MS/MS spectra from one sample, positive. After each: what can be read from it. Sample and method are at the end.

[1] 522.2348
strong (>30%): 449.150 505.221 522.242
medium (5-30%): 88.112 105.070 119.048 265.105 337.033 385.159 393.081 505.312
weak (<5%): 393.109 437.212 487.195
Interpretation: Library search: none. Formula: undetermined. Small ions: 105.070 C8H9+, 88.112 C5H14N+. Observed at 1.0 min.

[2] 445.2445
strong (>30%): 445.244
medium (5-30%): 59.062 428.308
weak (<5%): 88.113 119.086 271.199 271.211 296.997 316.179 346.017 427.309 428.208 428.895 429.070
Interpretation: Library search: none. Formula: undetermined. Small ions: 119.086 C9H11+, 88.113 C5H14N+. Observed at 0.8 min.

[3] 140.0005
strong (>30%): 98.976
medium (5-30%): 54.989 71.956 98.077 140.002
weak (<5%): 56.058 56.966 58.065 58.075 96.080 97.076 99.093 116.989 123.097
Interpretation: Likely inorganic or metal-containing ion. Confidence 0.80. Observed at 1.1 min.

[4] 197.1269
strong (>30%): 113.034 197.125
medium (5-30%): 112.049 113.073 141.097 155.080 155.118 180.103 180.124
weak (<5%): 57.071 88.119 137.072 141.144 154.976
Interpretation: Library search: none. Formula: undetermined. Losses from the precursor: C2H2O to 155.118, C3H6 to 155.080. Small ions: 113.034 C4H5N2O2+. Observed at 1.0 min.

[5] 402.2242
strong (>30%): 133.065 [C9H9O+] 251.127 [C14H19O4+]
medium (5-30%): 235.133 [C14H19O3+] 385.197 402.224 [precursor]
weak (<5%): 88.114 101.060 105.070 119.086 171.114 319.103 339.203 367.177 367.203
Interpretation: Best ion formula, uncertain: C23H32NO5+. Confidence 0.67. Observed at 1.0 min.

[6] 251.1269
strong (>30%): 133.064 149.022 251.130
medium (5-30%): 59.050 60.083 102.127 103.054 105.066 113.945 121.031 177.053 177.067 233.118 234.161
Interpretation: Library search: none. Formula: undetermined. Small ions: 105.066 C3H9N2O2+, 103.054 C8H7+, 102.127 C6H16N+, 59.050 C3H7O+. Observed at 1.0 min.

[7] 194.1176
strong (>30%): 135.044 [C8H7O2+] 194.118 [precursor]
medium (5-30%): 77.041 107.050 [C7H7O+]
weak (<5%): 58.071 79.058 88.111 98.976 108.082 110.080 135.085 135.098 136.072 152.043
Interpretation: Tentatively (4-carboxyphenyl)methyl-trimethylazanium, C[N+](C)(C)Cc1ccc(C(=O)O)cc1 (C11H16NO2, [M]+). A better scan would help confirm this. Confidence 0.53. Observed at 0.9 min.
Possible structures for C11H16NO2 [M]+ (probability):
(4-carboxyphenyl)methyl-trimethylazanium, C[N+](C)(C)Cc1ccc(C(=O)O)cc1 53%
(3-carboxyphenyl)methyl-trimethylazanium, C[N+](C)(C)Cc1cccc(C(=O)O)c1 6%
something else 41%

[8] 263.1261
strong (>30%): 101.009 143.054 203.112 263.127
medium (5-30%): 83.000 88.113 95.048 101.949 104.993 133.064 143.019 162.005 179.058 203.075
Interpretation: Best ion formula, uncertain: C15H19O4+. A better scan would help confirm this. Observed at 1.1 min.

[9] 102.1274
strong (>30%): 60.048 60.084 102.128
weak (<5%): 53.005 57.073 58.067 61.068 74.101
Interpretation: Best ion formula, uncertain: C6H16N+. Observed at 1.0 min.

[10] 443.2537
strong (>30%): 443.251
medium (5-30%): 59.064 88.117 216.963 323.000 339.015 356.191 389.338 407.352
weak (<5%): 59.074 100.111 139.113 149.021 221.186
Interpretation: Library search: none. Formula: undetermined. Small ions: 139.113 C9H15O+, 100.111 C6H14N+. Observed at 1.0 min.

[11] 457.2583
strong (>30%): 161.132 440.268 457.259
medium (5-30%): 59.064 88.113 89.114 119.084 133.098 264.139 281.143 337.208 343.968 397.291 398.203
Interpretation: Best ion formula, uncertain: C27H37O6+. Another ion of the same compound would help confirm this. Observed at 1.0 min.

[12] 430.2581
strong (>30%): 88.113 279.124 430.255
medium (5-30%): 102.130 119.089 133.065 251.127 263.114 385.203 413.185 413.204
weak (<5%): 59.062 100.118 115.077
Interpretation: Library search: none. Tentative formulas, best first: C25H36NO5+ (score 0.69, explains 66%). Assuming C25H36NO5+: assigned ions: 385.203 C23H29O5+, 279.124 C15H19O5+, 251.127 C14H19O4+, 133.065 C9H9O+, 88.113 C5H14N+. Observed at 1.0 min.

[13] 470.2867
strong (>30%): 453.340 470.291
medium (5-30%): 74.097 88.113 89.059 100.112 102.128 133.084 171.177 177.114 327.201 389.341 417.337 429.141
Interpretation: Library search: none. Formula: undetermined. Small ions: 102.128 C6H16N+, 100.112 C6H14N+, 89.059 C4H9O2+, 74.097 C4H12N+. Observed at 0.9 min.

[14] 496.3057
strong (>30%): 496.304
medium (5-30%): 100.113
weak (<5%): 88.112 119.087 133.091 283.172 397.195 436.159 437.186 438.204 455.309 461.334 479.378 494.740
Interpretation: Best ion formula, uncertain: C30H42NO5+. Another ion of the same compound would help confirm this. Observed at 0.9 min.

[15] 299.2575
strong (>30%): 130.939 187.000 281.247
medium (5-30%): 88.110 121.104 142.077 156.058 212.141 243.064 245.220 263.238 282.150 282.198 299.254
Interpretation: Likely formula C18H34O3 ([M+H]+, ion C18H35O3+). Observed at 1.0 min.

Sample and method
Source: Homo sapiens
Method: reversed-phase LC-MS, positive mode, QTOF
Clinical group: scleroderma, low risk of PAH
Material: plasma
Treatment: rest
Data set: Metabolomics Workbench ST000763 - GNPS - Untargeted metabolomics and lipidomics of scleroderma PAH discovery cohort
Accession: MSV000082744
